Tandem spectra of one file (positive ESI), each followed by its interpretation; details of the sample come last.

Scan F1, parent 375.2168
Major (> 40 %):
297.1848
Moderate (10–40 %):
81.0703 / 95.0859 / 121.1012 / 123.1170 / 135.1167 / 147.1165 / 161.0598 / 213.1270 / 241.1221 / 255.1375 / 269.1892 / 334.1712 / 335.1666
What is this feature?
Fragments with one fitting formula: 95.0859 C7H11+, 81.0703 C6H9+. Observed at 363 s.

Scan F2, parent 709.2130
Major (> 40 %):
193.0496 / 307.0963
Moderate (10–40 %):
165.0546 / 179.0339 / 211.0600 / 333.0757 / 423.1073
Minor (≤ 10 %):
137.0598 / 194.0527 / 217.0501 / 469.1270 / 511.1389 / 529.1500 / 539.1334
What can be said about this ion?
No confident match or formula. Observed at 364 s.

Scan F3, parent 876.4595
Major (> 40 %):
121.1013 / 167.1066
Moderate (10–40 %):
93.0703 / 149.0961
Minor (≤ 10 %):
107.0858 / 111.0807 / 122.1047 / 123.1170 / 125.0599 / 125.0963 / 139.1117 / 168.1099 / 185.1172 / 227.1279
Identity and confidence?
Fragments with one fitting formula: 111.0807 C7H11O+, 107.0858 C8H11+, 93.0703 C7H9+. Observed at 364 s.

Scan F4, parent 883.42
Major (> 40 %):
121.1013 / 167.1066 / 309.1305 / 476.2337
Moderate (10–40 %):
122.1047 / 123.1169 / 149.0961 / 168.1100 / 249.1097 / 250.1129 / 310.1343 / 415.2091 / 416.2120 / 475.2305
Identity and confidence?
C42H66NaO18+; most likely C42H66O18 as [M+Na]+. No structure assigned. What was isolated is the M+2 isotope of that ion. Estimated probability 0.77. Observed at 365 s.

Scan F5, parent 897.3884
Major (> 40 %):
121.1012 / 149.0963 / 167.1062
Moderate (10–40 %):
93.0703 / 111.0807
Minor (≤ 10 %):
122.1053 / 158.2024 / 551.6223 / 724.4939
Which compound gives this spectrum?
Fragments with one fitting formula: 149.0963 C10H13O+, 111.0807 C7H11O+, 93.0703 C7H9+. Observed at 365 s.

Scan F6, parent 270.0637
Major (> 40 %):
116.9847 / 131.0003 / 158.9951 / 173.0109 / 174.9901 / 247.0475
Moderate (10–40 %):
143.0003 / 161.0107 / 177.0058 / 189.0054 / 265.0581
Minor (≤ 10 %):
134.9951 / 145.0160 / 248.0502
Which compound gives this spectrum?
Unknown. Observed at 373 s.

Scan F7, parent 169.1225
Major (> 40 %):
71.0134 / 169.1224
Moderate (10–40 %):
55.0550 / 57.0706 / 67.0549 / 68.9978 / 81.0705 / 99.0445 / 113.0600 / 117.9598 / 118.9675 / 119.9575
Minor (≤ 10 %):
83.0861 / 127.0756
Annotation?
Fragments with one fitting formula: 127.0756 C7H11O2+, 113.0600 C6H9O2+, 99.0445 C5H7O2+, 83.0861 C6H11+, 81.0705 C6H9+, 71.0134 C3H3O2+, 67.0549 C5H7+, 57.0706 C4H9+, 55.0550 C4H7+. Observed at 374 s.

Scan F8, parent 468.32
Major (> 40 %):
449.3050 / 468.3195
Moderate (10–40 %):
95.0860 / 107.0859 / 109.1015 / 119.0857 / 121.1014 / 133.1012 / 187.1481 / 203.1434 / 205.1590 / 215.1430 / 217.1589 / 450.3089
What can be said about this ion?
Best ion formula, uncertain: C30H43O4+. What was isolated is the M+1 isotope of that ion. Estimated probability 0.88. Observed at 377 s.

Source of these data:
Organism or sample type: Euphorbiaceae
Acquired on: Q-Exactive Plus
Study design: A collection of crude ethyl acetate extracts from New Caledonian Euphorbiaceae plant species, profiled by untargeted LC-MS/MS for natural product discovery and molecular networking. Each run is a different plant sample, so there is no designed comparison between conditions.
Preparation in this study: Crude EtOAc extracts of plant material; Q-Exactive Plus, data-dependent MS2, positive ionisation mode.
Extract: ethyl acetate
Setting: New Caledonia
Material: plant crude extract
Method: Q-Exactive Plus, ddMS2, positive mode
Title: New Caledonian Euphorbiaceae part1
Tags: euphorbiaceae, new-caledonia
Accession: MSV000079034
